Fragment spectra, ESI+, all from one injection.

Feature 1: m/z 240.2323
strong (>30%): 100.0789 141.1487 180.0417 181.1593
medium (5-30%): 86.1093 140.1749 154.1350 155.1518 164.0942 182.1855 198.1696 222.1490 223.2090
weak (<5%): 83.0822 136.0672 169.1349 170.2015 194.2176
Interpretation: Tentative composition C15H30NO+. tR 1536 s.

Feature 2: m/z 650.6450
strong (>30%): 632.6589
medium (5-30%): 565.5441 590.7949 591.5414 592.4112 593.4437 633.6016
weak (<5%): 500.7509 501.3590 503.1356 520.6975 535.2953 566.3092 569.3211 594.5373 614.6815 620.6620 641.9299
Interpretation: Tentative composition C42H84NO3+. A better scan would help confirm this. tR 1515 s.

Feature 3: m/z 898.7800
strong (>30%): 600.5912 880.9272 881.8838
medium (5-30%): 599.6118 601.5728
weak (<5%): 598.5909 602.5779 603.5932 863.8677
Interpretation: Tentative composition C57H102NO6+. The selected precursor is its M+2 isotope peak. tR 1602 s.

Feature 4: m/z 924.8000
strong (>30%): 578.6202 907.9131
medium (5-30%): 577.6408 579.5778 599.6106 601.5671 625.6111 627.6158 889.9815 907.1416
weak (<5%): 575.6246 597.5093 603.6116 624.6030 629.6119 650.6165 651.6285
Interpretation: Tentative composition C59H106NO6+. tR 1636 s.

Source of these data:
Instrument: LTQ Velos ETD
Run type: pooled QC
Method: lipidomics LC-MS/MS positive mode
Title: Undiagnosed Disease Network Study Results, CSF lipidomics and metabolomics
